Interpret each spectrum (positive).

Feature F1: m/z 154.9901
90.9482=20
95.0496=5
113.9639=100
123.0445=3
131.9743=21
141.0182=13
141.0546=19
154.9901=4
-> Likely iron adduct ion: FeC4H7N2O+. Elutes at 3.8 min.

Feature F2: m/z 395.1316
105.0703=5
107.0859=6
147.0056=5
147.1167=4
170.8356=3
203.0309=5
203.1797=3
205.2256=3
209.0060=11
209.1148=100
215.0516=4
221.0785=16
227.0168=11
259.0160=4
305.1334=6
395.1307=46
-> Likely formula C17H24O9 ([M+Na]+, ion C17H24NaO9+). This ion alone may not settle the call. Elutes at 3.8 min.
Fragment ions: 395.1307: C17H24NaO9+ (precursor); 227.0168: C7H8NaO7+; 221.0785: C10H14NaO4+; 209.1148: C10H18NaO3+; 209.0060: C7H6NaO6+; 203.0309: C9H8NaO4+; 147.0056: C6H4NaO3+; 107.0859: C8H11+; 105.0703: C8H9+

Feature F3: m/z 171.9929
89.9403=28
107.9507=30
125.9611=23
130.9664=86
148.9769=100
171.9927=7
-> Likely inorganic or metal-containing ion. Elutes at 3.8 min.

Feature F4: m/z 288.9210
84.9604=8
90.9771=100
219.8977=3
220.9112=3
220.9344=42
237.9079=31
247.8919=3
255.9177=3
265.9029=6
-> Likely inorganic or metal-containing ion. Elutes at 3.8 min.

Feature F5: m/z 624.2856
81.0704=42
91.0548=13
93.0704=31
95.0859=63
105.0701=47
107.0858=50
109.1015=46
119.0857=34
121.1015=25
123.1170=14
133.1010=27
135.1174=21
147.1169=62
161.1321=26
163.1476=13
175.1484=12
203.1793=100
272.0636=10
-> Likely formula C27H42O15 ([M+NH4]+, ion C27H46NO15+). Elutes at 3.8 min.
Fragment ions: 203.1793: C15H23+; 175.1484: C13H19+; 163.1476: C12H19+; 161.1321: C12H17+; 147.1169: C11H15+; 135.1174: C10H15+; 133.1010: C10H13+; 123.1170: C9H15+; 121.1015: C9H13+; 119.0857: C9H11+; 109.1015: C8H13+; 107.0858: C8H11+; 105.0701: C8H9+; 95.0859: C7H11+; 93.0704: C7H9+; 91.0548: C7H7+; 81.0704: C6H9+

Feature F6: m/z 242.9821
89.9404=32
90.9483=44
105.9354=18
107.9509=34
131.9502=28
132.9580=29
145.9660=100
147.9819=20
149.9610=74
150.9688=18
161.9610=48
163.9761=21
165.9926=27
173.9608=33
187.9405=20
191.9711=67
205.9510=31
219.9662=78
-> Likely inorganic or metal-containing ion. Elutes at 3.8 min.

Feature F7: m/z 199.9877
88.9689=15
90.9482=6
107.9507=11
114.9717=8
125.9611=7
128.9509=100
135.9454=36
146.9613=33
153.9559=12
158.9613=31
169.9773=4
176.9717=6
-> Likely inorganic or metal-containing ion. Elutes at 3.8 min.

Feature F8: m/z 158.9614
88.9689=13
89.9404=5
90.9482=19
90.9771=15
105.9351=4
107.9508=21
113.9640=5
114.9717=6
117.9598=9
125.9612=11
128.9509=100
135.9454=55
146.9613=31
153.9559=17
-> Likely inorganic or metal-containing ion. Elutes at 3.8 min.

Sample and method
Species: Stachytarpheta cayennensis
Mass spectrometer: Q Exactive
Sample metadata: extract: methanol-water (4:1); latitude and longitude as deposited: 21.64 N, 158.06 W; material: plant; method: C18 reverse phase, positive mode, Q Exactive
Project: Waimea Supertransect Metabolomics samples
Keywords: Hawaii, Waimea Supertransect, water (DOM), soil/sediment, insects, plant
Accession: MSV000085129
